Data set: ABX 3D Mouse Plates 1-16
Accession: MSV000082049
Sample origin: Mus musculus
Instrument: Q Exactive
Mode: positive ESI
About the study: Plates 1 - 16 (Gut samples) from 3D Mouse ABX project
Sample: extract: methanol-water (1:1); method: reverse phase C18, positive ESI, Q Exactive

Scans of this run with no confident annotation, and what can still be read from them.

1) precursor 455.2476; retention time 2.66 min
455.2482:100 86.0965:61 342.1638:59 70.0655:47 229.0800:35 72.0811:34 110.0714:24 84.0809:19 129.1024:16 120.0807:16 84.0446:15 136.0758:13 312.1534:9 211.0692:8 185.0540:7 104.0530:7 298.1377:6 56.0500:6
Ion C19H36N4NaO7+, likely [M+Na]+ of C19H36N4O7; structure open. Another ion of the same compound would help confirm this.
Peak assignments: 56.0500 C3H6N+ | 70.0655 C4H8N+ | 72.0811 C4H10N+ | 84.0446 C4H6NO+ | 84.0809 C5H10N+ | 86.0965 C5H12N+ | 110.0714 C5H8N3+ | 120.0807 C8H10N+ | 129.1024 C6H13N2O+ | 136.0758 C8H10NO+ | 185.0540 C5H10N2NaO4+ | 211.0692 C7H12N2NaO4+ | 229.0800 C7H14N2NaO5+ | 298.1377 C11H21N3NaO5+ | 312.1534 C12H23N3NaO5+ | 342.1638 C13H25N3NaO6+ | 455.2482 precursor

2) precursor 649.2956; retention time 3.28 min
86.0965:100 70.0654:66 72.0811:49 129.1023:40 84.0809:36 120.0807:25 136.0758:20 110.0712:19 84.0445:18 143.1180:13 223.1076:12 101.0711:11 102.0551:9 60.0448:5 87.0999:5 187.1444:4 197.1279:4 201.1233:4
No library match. Tentative formulas, best first: C32H45N2O12+ (92% of fragment height). By mass alone: 143.1180 C7H15N2O+, 136.0758 C8H10NO+, 129.1023 C6H13N2O+, 120.0807 C8H10N+, 110.0712 C5H8N3+, 102.0551 C4H8NO2+, 101.0711 C4H9N2O+, 86.0965 C5H12N+, 84.0809 C5H10N+, 84.0445 C4H6NO+, 72.0811 C4H10N+, 70.0654 C4H8N+, 60.0448 C2H6NO+.

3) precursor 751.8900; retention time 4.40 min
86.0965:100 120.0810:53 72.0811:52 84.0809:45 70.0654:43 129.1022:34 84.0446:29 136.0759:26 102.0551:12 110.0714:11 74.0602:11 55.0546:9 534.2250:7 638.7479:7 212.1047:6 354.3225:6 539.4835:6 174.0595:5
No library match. No confident formula. By mass alone: 136.0759 C8H10NO+, 129.1022 C6H13N2O+, 120.0810 C8H10N+, 110.0714 C5H8N3+, 102.0551 C4H8NO2+, 86.0965 C5H12N+, 84.0809 C5H10N+, 84.0446 C4H6NO+, 74.0602 C3H8NO+, 72.0811 C4H10N+, 70.0654 C4H8N+, 55.0546 C4H7+.

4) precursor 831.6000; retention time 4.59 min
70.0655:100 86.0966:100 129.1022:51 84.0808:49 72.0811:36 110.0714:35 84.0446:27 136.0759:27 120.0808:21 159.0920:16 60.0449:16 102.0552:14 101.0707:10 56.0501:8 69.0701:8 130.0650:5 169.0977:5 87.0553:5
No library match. No confident formula. By mass alone: 159.0920 C10H11N2+, 136.0759 C8H10NO+, 130.0650 C9H8N+, 129.1022 C6H13N2O+, 120.0808 C8H10N+, 110.0714 C5H8N3+, 102.0552 C4H8NO2+, 101.0707 C4H9N2O+, 86.0966 C5H12N+, 84.0808 C5H10N+, 84.0446 C4H6NO+, 72.0811 C4H10N+, 70.0655 C4H8N+, 69.0701 C5H9+, 60.0449 C2H6NO+, 56.0501 C3H6N+.

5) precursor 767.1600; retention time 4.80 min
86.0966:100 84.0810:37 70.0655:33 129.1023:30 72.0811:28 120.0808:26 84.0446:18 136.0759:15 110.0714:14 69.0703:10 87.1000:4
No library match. No confident formula. By mass alone: 136.0759 C8H10NO+, 129.1023 C6H13N2O+, 120.0808 C8H10N+, 110.0714 C5H8N3+, 86.0966 C5H12N+, 84.0810 C5H10N+, 84.0446 C4H6NO+, 72.0811 C4H10N+, 70.0655 C4H8N+, 69.0703 C5H9+.

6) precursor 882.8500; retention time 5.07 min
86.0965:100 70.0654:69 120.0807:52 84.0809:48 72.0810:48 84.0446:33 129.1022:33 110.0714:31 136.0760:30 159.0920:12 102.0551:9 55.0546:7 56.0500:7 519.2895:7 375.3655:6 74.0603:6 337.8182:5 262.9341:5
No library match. No confident formula. By mass alone: 159.0920 C10H11N2+, 136.0760 C8H10NO+, 129.1022 C6H13N2O+, 120.0807 C8H10N+, 110.0714 C5H8N3+, 102.0551 C4H8NO2+, 86.0965 C5H12N+, 84.0809 C5H10N+, 84.0446 C4H6NO+, 74.0603 C3H8NO+, 72.0810 C4H10N+, 70.0654 C4H8N+, 56.0500 C3H6N+, 55.0546 C4H7+.

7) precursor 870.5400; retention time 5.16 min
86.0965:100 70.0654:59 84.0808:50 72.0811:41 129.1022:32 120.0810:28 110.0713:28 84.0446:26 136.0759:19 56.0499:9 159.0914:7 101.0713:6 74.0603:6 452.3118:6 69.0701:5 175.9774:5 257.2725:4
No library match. No confident formula. By mass alone: 159.0914 C10H11N2+, 136.0759 C8H10NO+, 129.1022 C6H13N2O+, 120.0810 C8H10N+, 110.0713 C5H8N3+, 101.0713 C4H9N2O+, 86.0965 C5H12N+, 84.0808 C5H10N+, 84.0446 C4H6NO+, 74.0603 C3H8NO+, 72.0811 C4H10N+, 70.0654 C4H8N+, 56.0499 C3H6N+.
